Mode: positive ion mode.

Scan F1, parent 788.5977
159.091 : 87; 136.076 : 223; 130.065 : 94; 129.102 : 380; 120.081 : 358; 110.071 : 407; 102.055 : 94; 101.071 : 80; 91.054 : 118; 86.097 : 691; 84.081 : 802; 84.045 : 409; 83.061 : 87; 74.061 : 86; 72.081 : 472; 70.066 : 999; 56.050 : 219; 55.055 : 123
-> By mass alone: 159.091 C10H11N2+, 130.065 C9H8N+, 120.081 C8H10N+, 110.071 C5H8N3+, 102.055 C4H8NO2+, 101.071 C4H9N2O+, 91.054 C7H7+, 86.097 C5H12N+, 84.081 C5H10N+, 84.045 C4H6NO+, 83.061 C4H7N2+, 74.061 C3H8NO+, 72.081 C4H10N+, 70.066 C4H8N+, 56.050 C3H6N+, 55.055 C4H7+. Often a marker: 120.081 (phenylalanine immonium), 110.071 (histidine immonium), 86.097 (leucine or isoleucine immonium); isomers are possible. RT 2.5 min.

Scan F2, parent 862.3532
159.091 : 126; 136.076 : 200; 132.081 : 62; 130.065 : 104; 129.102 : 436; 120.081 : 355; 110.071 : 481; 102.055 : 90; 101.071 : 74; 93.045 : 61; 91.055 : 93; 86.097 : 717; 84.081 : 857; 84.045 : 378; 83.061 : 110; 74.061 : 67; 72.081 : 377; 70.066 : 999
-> By mass alone: 159.091 C10H11N2+, 132.081 C9H10N+, 130.065 C9H8N+, 120.081 C8H10N+, 110.071 C5H8N3+, 102.055 C4H8NO2+, 101.071 C4H9N2O+, 93.045 C5H5N2+, 91.055 C7H7+, 86.097 C5H12N+, 84.081 C5H10N+, 84.045 C4H6NO+, 83.061 C4H7N2+, 74.061 C3H8NO+, 72.081 C4H10N+, 70.066 C4H8N+. Often a marker: 120.081 (phenylalanine immonium), 110.071 (histidine immonium), 86.097 (leucine or isoleucine immonium); isomers are possible. RT 2.5 min.

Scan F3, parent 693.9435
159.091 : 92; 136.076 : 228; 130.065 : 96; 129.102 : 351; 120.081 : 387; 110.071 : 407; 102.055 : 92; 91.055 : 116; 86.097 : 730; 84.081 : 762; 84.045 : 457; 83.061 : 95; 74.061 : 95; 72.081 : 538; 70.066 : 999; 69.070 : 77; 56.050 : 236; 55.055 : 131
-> By mass alone: 159.091 C10H11N2+, 130.065 C9H8N+, 120.081 C8H10N+, 110.071 C5H8N3+, 102.055 C4H8NO2+, 91.055 C7H7+, 86.097 C5H12N+, 84.081 C5H10N+, 84.045 C4H6NO+, 83.061 C4H7N2+, 74.061 C3H8NO+, 72.081 C4H10N+, 70.066 C4H8N+, 69.070 C5H9+, 56.050 C3H6N+, 55.055 C4H7+. Often a marker: 120.081 (phenylalanine immonium), 110.071 (histidine immonium), 86.097 (leucine or isoleucine immonium); isomers are possible. RT 2.5 min.

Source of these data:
Source: Mus musculus
MS platform: Q Exactive Plus
Material: oesophagus
Method: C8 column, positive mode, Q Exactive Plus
Health: acute Chagas disease
Treatment: infected, vehicle (water)
Strain: C3H/HeJ
Time: 17 days after infection
Title: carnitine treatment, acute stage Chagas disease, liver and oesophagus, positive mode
